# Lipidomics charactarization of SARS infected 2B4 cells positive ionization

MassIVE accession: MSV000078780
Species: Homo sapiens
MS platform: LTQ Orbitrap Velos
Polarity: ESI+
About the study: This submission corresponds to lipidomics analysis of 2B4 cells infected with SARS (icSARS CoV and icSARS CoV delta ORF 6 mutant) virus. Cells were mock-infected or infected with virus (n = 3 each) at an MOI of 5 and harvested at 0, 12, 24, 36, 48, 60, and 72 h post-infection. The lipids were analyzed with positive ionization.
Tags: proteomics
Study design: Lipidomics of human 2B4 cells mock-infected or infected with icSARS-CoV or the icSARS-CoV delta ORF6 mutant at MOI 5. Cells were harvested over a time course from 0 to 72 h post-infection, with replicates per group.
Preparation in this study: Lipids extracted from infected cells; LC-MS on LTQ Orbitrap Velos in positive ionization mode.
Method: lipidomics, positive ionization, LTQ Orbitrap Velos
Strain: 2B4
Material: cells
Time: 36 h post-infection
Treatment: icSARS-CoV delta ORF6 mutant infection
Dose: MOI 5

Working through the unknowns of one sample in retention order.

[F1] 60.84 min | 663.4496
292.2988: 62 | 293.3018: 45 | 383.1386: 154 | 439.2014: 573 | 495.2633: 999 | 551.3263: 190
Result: [M+H]+ of C42H63O4P; probably Tris(2,4-di-tert-butylphenyl)phosphate, CC(C)(C)c1ccc(OP(=O)(Oc2ccc(C(C)(C)C)cc2C(C)(C)C)Oc2ccc(C(C)(C)C)cc2C(C)(C)C)c(C(C)(C)C)c1 or a near isomer.
Possible structures for C42H63O4P [M+H]+ (probability): Tris(2,4-di-tert-butylphenyl)phosphate, CC(C)(C)c1ccc(OP(=O)(Oc2ccc(C(C)(C)C)cc2C(C)(C)C)Oc2ccc(C(C)(C)C)cc2C(C)(C)C)c(C(C)(C)C)c1, p=43%; tris(3,5-ditert-butylphenyl) phosphate, CC(C)(C)c1cc(OP(=O)(Oc2cc(C(C)(C)C)cc(C(C)(C)C)c2)Oc2cc(C(C)(C)C)cc(C(C)(C)C)c2)cc(C(C)(C)C)c1, p=3%; something else, p=54%
Annotated peaks: 383.1386 C22H24O4P+; 439.2014 C26H32O4P+; 495.2633 C30H40O4P+; 551.3263 C34H48O4P+

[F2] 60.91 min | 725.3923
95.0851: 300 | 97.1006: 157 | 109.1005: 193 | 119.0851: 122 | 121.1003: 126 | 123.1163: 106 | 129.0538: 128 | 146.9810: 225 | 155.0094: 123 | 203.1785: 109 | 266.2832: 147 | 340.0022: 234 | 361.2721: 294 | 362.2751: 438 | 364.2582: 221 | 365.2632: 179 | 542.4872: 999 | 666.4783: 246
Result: Low-mass fragments fit 129.0538 C6H9O3+, 123.1163 C9H15+, 121.1003 C9H13+, 119.0851 C9H11+, 109.1005 C8H13+, 97.1006 C7H13+, 95.0851 C7H11+.

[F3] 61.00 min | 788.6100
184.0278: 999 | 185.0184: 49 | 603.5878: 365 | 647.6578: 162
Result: Ion formula probably C44H87NO8P+. This scan alone may not settle the call.
Annotated peaks: 184.0278 C8H9O3P+•

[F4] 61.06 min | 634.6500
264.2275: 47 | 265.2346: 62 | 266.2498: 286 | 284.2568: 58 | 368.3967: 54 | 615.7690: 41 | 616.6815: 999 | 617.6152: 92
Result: Reads as inorganic or metal-containing ion.

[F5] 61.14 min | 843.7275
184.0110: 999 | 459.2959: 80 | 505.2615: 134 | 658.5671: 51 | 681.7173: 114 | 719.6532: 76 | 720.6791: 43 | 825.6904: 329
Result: Ion formula probably C49H100N2O6P+.

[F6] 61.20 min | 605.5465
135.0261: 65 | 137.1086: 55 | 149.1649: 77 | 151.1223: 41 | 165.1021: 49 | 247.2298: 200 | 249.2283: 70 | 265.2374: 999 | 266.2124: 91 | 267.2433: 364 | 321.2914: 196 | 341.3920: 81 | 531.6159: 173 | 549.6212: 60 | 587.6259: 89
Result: Composition C39H73O4+; not identified further. This scan alone may not settle the call.

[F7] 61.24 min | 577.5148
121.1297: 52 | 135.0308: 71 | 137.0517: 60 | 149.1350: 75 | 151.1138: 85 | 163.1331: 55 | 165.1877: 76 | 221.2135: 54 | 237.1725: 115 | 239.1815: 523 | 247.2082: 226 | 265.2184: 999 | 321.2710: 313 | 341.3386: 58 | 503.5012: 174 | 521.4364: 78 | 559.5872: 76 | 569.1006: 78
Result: Composition C37H69O4+; not identified further. This scan alone may not settle the call.

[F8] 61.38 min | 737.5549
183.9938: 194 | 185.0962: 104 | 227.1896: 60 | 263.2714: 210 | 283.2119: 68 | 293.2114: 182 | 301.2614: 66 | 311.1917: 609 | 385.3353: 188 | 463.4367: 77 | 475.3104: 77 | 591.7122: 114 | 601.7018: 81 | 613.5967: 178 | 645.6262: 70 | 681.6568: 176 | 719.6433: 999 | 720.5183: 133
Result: Ion formula probably C42H78N2O6P+. This scan alone may not settle the call.

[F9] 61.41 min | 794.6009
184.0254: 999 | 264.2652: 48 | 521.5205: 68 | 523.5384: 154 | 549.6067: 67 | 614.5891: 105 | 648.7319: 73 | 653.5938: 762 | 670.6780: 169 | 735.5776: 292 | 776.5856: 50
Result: Ion formula probably C46H85NO7P+.

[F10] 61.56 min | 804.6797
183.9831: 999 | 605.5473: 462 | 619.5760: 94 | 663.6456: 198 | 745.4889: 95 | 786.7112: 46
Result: Ion formula probably C46H95NO7P+. This scan alone may not settle the call. Much of the strong signal is not assigned to this ion.

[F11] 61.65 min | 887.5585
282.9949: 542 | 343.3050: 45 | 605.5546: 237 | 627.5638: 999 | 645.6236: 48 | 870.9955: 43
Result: Ion formula probably C47H84O13P+. This scan alone may not settle the call.

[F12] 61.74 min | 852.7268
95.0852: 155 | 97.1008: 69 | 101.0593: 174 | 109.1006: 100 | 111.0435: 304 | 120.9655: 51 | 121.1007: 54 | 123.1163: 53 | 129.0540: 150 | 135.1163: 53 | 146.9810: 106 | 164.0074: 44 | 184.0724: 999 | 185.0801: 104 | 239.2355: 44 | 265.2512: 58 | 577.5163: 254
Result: Low-mass fragments fit 135.1163 C10H15+, 129.0540 C6H9O3+, 123.1163 C9H15+, 121.1007 C9H13+, 111.0435 C6H7O2+, 109.1006 C8H13+, 101.0593 C5H9O2+, 97.1008 C7H13+, 95.0852 C7H11+.

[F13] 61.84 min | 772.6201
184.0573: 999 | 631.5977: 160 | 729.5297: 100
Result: Ion formula probably C44H87NO7P+.

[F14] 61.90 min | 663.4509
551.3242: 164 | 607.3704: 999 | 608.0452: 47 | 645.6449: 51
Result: Composition C42H64O4P+; not identified further. This scan alone may not settle the call. Much of the strong signal is not assigned to this ion.

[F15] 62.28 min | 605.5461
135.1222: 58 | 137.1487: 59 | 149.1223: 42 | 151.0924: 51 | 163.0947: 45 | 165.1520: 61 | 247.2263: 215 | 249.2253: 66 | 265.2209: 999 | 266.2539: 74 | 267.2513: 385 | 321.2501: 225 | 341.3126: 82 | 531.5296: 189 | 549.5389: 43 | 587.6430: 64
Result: Composition C39H73O4+; not identified further. This scan alone may not settle the call.
